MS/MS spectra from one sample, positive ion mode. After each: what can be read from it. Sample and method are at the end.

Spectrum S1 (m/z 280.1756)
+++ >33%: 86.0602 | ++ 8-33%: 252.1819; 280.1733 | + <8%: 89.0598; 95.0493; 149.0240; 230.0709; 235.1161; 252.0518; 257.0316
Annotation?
Ion C12H26NO6+, likely [M+H]+ of C12H25NO6; structure open. Eluted at 3.1 min.
Annotated peaks: m/z 86.0602 C4H8NO+; m/z 89.0598 C4H9O2+; m/z 280.1733 precursor

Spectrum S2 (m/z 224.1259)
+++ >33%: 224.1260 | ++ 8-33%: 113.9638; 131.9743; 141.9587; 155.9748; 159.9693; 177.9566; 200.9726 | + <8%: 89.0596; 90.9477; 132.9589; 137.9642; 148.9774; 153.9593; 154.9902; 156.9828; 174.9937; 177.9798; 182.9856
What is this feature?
Composition C10H19NNaO3+; not identified further. Another ion of the same compound would help confirm this. Much of the strong signal is not assigned to this ion. Eluted at 5.0 min.

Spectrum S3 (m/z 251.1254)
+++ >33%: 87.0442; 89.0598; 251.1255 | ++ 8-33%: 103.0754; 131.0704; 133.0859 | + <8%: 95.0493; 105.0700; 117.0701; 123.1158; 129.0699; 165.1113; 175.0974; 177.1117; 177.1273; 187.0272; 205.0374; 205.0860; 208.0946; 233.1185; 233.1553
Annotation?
Tentative composition C12H20NaO4+. The call may need more than this one scan. Eluted at 3.5 min.
Annotated peaks: m/z 87.0442 C4H7O2+; m/z 89.0598 C4H9O2+; m/z 95.0493 C6H7O+; m/z 103.0754 C5H11O2+; m/z 105.0700 C8H9+; m/z 117.0701 C9H9+; m/z 131.0704 C6H11O3+; m/z 133.0859 C6H13O3+; m/z 175.0974 C8H15O4+ (loss of C4H5Na); m/z 177.1117 C8H17O4+ (loss of C4H3Na); m/z 177.1273 C12H17O+ (loss of H3NaO3); m/z 251.1255 precursor

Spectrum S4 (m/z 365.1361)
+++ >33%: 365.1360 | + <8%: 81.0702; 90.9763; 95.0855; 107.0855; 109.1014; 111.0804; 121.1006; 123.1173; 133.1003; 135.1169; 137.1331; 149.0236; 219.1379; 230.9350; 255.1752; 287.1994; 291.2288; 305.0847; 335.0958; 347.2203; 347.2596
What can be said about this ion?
Ion C20H22NaO5+, likely [M+Na]+ of C20H22O5; structure open. A better scan would help confirm this. Eluted at 10.5 min.
Annotated peaks: m/z 81.0702 C6H9+; m/z 95.0855 C7H11+; m/z 107.0855 C8H11+; m/z 109.1014 C8H13+; m/z 111.0804 C7H11O+; m/z 121.1006 C9H13+; m/z 123.1173 C9H15+; m/z 133.1003 C10H13+; m/z 135.1169 C10H15+; m/z 137.1331 C10H17+; m/z 149.0236 C8H5O3+; m/z 219.1379 C14H19O2+; m/z 365.1360 precursor

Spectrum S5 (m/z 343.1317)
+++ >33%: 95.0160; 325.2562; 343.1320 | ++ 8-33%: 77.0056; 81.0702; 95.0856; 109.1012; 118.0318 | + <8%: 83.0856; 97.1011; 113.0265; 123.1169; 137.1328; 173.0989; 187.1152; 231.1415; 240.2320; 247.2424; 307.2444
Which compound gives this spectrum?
By mass alone: 123.1169 C9H15+, 109.1012 C8H13+, 97.1011 C7H13+, 95.0856 C7H11+, 83.0856 C6H11+, 81.0702 C6H9+. Eluted at 9.8 min.

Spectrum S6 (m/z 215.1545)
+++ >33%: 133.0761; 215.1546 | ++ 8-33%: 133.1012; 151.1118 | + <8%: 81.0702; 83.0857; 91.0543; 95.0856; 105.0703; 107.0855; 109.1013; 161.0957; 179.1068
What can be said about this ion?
Ion C14H19N2+, likely [M+H]+ of C14H18N2; structure open. Eluted at 5.2 min.
Annotated peaks: m/z 81.0702 C6H9+; m/z 83.0857 C6H11+; m/z 105.0703 C8H9+; m/z 107.0855 C8H11+; m/z 109.1013 C8H13+; m/z 133.0761 C8H9N2+ (loss of C6H10); m/z 133.1012 C10H13+ (loss of C4H6N2); m/z 215.1546 precursor

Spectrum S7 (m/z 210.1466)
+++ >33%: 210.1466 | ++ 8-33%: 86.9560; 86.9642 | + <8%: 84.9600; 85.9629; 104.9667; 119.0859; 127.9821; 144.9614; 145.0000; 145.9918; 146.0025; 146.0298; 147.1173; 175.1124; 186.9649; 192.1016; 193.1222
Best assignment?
Composition C10H21NNaO2+; not identified further. Another ion of the same compound would help confirm this. Eluted at 5.1 min.

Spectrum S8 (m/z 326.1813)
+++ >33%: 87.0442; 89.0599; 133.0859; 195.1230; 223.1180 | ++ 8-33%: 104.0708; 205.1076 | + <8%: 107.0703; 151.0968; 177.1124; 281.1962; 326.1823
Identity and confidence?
Ion C13H28NO8+, likely [M+NH4]+ of C13H24O8; structure open. A better scan would help confirm this. Eluted at 4.2 min.
Annotated peaks: m/z 87.0442 C4H7O2+; m/z 89.0599 C4H9O2+; m/z 107.0703 C4H11O3+; m/z 133.0859 C6H13O3+; m/z 151.0968 C6H15O4+; m/z 177.1124 C8H17O4+; m/z 195.1230 C8H19O5+; m/z 205.1076 C9H17O5+; m/z 223.1180 C9H19O6+; m/z 326.1823 precursor

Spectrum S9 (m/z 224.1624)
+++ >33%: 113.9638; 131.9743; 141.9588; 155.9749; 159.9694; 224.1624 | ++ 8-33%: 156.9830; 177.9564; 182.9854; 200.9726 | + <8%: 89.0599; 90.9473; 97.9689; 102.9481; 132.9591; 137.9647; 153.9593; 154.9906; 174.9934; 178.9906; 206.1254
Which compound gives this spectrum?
Likely inorganic or metal-containing ion. Eluted at 6.0 min.

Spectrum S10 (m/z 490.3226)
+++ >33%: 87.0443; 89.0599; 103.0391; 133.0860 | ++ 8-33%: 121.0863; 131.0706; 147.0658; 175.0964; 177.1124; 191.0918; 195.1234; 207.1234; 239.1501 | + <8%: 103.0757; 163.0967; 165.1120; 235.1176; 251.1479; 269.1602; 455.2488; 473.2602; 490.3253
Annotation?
Tentatively COCCOCCOCCOCCOCCOCCOCCOCCOCCOCCO (C21H44O11, [M+NH4]+). Eluted at 4.1 min.
Candidates for C21H44O11 [M+NH4]+, with the chance of each: COCCOCCOCCOCCOCCOCCOCCOCCOCCOCCO (0.52); none of these (0.48)
Annotated peaks: m/z 87.0443 C4H7O2+; m/z 89.0599 C4H9O2+; m/z 103.0391 C4H7O3+; m/z 103.0757 C5H11O2+; m/z 121.0863 C5H13O3+; m/z 131.0706 C6H11O3+; m/z 133.0860 C6H13O3+; m/z 147.0658 C6H11O4+; m/z 163.0967 C7H15O4+; m/z 175.0964 C8H15O4+; m/z 177.1124 C8H17O4+; m/z 191.0918 C8H15O5+; m/z 195.1234 C8H19O5+; m/z 207.1234 C9H19O5+; m/z 235.1176 C10H19O6+; m/z 239.1501 C10H23O6+; m/z 269.1602 C11H25O7+; m/z 490.3253 precursor

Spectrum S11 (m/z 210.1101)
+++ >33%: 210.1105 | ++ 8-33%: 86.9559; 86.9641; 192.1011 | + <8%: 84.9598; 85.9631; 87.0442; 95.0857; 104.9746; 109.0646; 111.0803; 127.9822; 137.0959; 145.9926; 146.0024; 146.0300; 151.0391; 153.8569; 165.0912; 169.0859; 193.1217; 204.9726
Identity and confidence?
Composition C9H17NNaO3+; not identified further. Another ion of the same compound would help confirm this. Eluted at 4.6 min.

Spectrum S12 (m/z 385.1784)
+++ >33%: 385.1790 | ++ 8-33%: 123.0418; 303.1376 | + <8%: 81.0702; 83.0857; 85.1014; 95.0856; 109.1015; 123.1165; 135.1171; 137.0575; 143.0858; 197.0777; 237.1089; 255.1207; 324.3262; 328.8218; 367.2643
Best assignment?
By mass alone: 143.0858 C11H11+, 135.1171 C10H15+, 123.1165 C9H15+, 109.1015 C8H13+, 95.0856 C7H11+, 85.1014 C6H13+, 83.0857 C6H11+, 81.0702 C6H9+. Eluted at 11.0 min.

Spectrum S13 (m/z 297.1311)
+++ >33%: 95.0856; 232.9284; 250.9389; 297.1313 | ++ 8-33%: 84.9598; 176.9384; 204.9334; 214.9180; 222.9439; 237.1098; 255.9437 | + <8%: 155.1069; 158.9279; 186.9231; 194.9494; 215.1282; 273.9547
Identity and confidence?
Ion C13H22NaO6+, likely [M+Na]+ of C13H22O6; structure open. Much of the strong signal is not assigned to this ion. Eluted at 7.9 min.

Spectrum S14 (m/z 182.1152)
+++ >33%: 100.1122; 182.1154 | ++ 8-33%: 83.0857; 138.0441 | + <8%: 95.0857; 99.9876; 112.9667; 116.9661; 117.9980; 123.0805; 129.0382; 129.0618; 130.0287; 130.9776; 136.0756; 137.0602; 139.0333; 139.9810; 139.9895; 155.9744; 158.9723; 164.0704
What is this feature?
Tentatively 3-hydroxypropionyl amylamine, CCCCCNC(=O)CCO (C8H17NO2, [M+Na]+). Eluted at 3.2 min.
Candidates for C8H17NO2 [M+Na]+, with the chance of each: 3-hydroxypropionyl amylamine, CCCCCNC(=O)CCO (0.52); none of these (0.48)
Annotated peaks: m/z 83.0857 C6H11+ (loss of C2H6NNaO2); m/z 95.0857 C7H11+ (loss of CH6NNaO2); m/z 100.1122 C6H14N+ (loss of C2H3NaO2); m/z 123.0805 C8H11O+ (loss of H6NNaO); m/z 182.1154 precursor

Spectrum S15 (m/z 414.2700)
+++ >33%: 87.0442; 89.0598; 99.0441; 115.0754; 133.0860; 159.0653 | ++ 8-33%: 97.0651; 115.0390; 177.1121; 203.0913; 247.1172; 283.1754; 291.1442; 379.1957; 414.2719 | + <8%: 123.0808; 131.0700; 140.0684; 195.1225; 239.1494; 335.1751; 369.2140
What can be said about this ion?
Tentative composition C18H40NO9+. Eluted at 4.4 min.
Annotated peaks: m/z 87.0442 C4H7O2+; m/z 89.0598 C4H9O2+; m/z 97.0651 C6H9O+; m/z 99.0441 C5H7O2+; m/z 115.0390 C5H7O3+; m/z 115.0754 C6H11O2+; m/z 131.0700 C6H11O3+; m/z 133.0860 C6H13O3+; m/z 159.0653 C7H11O4+; m/z 177.1121 C8H17O4+; m/z 195.1225 C8H19O5+; m/z 203.0913 C9H15O5+; m/z 239.1494 C10H23O6+; m/z 283.1754 C12H27O7+; m/z 414.2719 precursor

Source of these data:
Source given for the study: environmental samples
Mass spectrometer: Q Exactive
Run details: material: aerosol filter extract
Dataset: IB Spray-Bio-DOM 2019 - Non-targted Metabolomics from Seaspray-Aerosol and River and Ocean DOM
